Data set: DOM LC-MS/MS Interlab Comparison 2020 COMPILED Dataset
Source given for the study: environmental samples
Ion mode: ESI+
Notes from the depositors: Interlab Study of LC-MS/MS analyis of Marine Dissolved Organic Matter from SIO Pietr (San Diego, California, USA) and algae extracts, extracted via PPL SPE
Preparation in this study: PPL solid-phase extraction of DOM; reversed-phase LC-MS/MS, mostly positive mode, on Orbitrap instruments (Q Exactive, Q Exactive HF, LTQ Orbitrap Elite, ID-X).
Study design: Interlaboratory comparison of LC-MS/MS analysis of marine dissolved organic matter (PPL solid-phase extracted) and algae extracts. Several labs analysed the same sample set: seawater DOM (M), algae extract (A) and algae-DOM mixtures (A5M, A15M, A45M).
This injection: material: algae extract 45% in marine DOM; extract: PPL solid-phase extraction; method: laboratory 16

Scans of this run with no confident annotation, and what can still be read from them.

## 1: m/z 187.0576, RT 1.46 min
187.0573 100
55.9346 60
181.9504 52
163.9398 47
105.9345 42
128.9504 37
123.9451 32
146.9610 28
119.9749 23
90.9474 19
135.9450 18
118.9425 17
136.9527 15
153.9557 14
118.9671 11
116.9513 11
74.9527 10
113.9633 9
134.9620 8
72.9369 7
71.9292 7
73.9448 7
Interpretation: Reads as inorganic or metal-containing ion. Estimated probability 0.80.

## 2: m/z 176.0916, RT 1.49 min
84.0442 100 C4H6NO+ (loss of C3H8O3)
116.0703 76 C5H10NO2+ (loss of C2H4O2)
144.0652 42 C6H10NO3+ (loss of CH4O)
102.0547 36 C4H8NO2+ (loss of C3H6O2)
176.0913 11 C7H14NO4+ precursor
159.0647 10 C7H11O4+ (loss of NH3)
56.0497 9 C3H6N+
144.1015 9
158.0811 8 C7H12NO3+ (loss of H2O)
98.0598 7 C5H8NO+ (loss of C2H6O3)
60.0445 4
74.0599 3
130.0860 3
127.0387 2
118.0858 2
88.0754 2
99.0439 2
100.0753 2
Interpretation: [M+H]+ of C7H13NO4; best candidate, uncertain: dimethyl 2-aminopentanedioate, COC(=O)CCC(N)C(=O)OC. Estimated probability 0.69.
Ranked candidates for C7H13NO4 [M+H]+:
dimethyl 2-aminopentanedioate, COC(=O)CCC(N)C(=O)OC 69%
other 31%

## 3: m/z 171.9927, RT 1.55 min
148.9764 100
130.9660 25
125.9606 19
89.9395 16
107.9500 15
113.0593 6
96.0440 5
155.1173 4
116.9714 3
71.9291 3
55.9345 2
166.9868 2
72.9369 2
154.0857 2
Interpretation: Reads as inorganic or metal-containing ion. Estimated probability 0.80.

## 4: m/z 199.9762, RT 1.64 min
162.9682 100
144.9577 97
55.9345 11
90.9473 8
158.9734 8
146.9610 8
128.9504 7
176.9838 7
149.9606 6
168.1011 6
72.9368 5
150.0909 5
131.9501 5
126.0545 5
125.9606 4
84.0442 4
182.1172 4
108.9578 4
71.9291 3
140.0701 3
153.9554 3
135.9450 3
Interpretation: Reads as inorganic or metal-containing ion. Estimated probability 0.80.

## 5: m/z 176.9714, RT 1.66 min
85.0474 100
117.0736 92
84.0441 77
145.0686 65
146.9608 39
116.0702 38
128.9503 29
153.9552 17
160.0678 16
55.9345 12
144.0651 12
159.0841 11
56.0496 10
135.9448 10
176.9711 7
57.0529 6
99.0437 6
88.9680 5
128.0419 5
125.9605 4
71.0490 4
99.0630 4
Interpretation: Reads as inorganic or metal-containing ion. This scan alone may not settle the call. Estimated probability 0.78.

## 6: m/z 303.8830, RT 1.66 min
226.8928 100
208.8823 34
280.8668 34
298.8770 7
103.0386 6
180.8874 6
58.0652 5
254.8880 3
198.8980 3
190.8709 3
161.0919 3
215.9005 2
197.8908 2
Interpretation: Reads as inorganic or metal-containing ion. Estimated probability 0.80.

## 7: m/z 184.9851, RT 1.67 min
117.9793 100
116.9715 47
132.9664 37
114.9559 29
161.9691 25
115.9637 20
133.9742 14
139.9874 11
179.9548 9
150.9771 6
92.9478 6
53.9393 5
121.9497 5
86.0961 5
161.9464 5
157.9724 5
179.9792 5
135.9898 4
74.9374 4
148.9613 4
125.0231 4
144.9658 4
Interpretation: Reads as inorganic or metal-containing ion. Estimated probability 0.80.

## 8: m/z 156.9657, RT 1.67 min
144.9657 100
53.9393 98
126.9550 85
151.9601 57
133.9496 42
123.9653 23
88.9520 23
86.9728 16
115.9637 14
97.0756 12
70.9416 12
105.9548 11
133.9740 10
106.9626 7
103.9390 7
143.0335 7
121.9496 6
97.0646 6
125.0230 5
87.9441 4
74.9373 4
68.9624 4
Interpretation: Reads as inorganic or metal-containing ion. Estimated probability 0.80.

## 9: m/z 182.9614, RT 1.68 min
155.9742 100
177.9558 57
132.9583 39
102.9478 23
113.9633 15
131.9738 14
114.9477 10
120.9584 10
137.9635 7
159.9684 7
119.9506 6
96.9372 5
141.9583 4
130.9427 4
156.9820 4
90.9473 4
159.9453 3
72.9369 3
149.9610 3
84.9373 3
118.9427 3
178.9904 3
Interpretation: Reads as inorganic or metal-containing ion. Estimated probability 0.80.

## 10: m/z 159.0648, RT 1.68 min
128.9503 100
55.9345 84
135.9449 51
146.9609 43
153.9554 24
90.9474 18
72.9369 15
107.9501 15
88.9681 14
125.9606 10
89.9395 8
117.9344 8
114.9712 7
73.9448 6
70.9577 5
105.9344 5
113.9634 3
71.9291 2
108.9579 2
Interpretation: Tentative composition C7H11O4+. This ion alone may not settle the call. Some main peaks are unassigned, so the spectrum may be mixed.

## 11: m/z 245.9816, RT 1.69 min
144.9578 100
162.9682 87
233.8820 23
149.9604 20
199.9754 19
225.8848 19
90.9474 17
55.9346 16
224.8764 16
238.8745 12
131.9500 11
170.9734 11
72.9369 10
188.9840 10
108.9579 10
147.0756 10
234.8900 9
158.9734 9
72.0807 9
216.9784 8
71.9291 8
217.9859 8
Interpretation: Reads as inorganic or metal-containing ion. Estimated probability 0.80.

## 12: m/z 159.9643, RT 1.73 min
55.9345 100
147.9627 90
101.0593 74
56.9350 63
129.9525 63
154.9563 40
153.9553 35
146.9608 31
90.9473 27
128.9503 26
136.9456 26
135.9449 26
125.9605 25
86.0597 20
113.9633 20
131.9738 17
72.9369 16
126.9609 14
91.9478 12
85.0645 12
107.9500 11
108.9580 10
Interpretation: Reads as inorganic or metal-containing ion. Estimated probability 0.80.

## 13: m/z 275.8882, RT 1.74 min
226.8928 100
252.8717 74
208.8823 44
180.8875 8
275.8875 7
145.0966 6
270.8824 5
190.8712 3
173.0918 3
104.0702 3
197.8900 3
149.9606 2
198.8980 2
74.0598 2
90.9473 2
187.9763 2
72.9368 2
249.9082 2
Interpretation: Reads as inorganic or metal-containing ion. Estimated probability 0.80.

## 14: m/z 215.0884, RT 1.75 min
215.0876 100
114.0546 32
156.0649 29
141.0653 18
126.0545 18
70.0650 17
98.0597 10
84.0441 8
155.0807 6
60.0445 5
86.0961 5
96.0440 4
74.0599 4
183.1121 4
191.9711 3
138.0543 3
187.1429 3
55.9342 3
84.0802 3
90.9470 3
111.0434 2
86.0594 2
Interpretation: By mass alone: 156.0649 C7H10NO3+, 155.0807 C7H11N2O2+, 141.0653 C6H9N2O2+, 138.0543 C7H8NO2+, 98.0597 C5H8NO+, 96.0440 C5H6NO+, 86.0594 C4H8NO+, 84.0802 C5H10N+, 84.0441 C4H6NO+, 74.0599 C3H8NO+, 70.0650 C4H8N+. Commonly read as 84.0441 (glutamate or glutamine fragment), 70.0650 (proline immonium), though other structures fit. Formula: undetermined. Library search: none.

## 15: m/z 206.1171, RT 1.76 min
206.1169 100 C12H16NO2+ precursor
118.0859 12 C5H12NO2+ (loss of C7H4)
74.0598 5 C3H8NO+
75.0438 4 C3H7O2+
59.0492 3 C3H7O+
128.0703 2 C6H10NO2+ (loss of C6H6)
156.0650 2
114.0547 2 C5H8NO2+ (loss of C7H8)
174.1119 2
147.0647 2
88.0390 1 C3H6NO2+
98.0597 1 C5H8NO+
87.0438 1 C4H7O2+
146.0804 1
112.0755 1 C6H10NO+ (loss of C6H6O)
174.0758 1
96.0441 1 C5H6NO+
89.0232 1
142.0861 1 C7H12NO2+ (loss of C5H4)
103.0386 1
148.0752 1 C9H10NO+ (loss of C3H6O)
126.0542 1 C6H8NO2+ (loss of C6H8)
Interpretation: Tentative composition C12H16NO2+. Estimated probability 0.79.

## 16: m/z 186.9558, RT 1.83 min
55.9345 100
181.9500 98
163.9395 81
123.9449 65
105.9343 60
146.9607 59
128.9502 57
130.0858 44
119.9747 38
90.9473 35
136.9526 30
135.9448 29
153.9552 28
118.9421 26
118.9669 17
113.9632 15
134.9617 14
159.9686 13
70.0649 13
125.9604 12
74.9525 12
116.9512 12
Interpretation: Reads as inorganic or metal-containing ion. Estimated probability 0.80.

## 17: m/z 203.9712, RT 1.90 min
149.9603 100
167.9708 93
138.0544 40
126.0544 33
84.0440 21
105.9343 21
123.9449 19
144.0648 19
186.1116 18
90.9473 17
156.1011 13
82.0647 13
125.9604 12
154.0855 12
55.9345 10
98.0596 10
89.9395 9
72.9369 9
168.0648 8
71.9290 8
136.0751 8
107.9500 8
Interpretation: Reads as inorganic or metal-containing ion. Estimated probability 0.80.

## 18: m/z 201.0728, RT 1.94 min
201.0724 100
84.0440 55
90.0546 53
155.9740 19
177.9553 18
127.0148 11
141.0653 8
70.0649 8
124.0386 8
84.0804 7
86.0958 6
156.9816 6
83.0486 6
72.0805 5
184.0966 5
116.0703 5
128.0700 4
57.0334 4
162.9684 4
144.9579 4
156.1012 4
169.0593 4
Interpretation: By mass alone: 141.0653 C6H9N2O2+, 128.0700 C6H10NO2+, 124.0386 C6H6NO2+, 90.0546 C3H8NO2+, 84.0440 C4H6NO+, 70.0649 C4H8N+, 57.0334 C3H5O+. Commonly read as 84.0440 (glutamate or glutamine fragment), 70.0649 (proline immonium), though other structures fit. Formula: undetermined. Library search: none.

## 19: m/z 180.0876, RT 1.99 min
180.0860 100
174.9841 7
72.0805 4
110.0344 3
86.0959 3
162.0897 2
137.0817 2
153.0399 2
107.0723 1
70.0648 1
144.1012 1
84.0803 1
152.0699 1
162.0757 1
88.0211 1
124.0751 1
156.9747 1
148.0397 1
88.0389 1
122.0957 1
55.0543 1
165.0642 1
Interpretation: Tentative composition C7H10N5O+. This spectrum alone may not be enough to confirm it.

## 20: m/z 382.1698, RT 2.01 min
126.0544 100 C6H8NO2+
138.0543 99 C7H8NO2+
204.0858 96 C8H14NO5+
186.0753 80 C8H12NO4+
144.0648 78 C6H10NO3+
190.1065 52 C8H16NO4+
168.0647 37 C8H10NO3+
98.0597 30 C5H8NO+
84.0440 29 C4H6NO+
60.0443 27 C2H6NO+
111.0435 25 C6H7O2+
100.0751 25 C5H10NO+
160.0960 21 C7H14NO3+
116.0700 18 C5H10NO2+
110.0594 16 C6H8NO+
96.0437 15 C5H6NO+
174.1116 15 C8H16NO3+
99.0437 14 C5H7O2+
88.0751 13 C4H10NO+
178.1060 12 C7H16NO4+
127.0384 12 C6H7O3+
86.0597 11 C4H8NO+
Interpretation: Tentatively alpha-Fucp-(1->3)-GlcpNAcOMe, COC1OC(CO)C(O)C(OC2OC(C)C(O)C(O)C2O)C1NC(C)=O or a related isomer (C15H27NO10, [M+H]+). Estimated probability 0.51.

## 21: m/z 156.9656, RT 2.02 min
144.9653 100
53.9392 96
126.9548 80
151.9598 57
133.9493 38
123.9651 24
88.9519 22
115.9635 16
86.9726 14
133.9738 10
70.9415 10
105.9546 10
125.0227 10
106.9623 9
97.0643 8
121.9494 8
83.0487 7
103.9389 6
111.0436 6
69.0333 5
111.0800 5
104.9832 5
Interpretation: Reads as inorganic or metal-containing ion. Estimated probability 0.80.

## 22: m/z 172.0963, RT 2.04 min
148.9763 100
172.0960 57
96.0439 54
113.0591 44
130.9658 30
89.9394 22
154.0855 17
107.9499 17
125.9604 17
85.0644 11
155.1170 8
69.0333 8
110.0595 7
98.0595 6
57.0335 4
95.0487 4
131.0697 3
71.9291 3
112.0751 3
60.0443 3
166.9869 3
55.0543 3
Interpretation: Tentative composition C8H14NO3+. Some main peaks are unassigned, so the spectrum may be mixed.
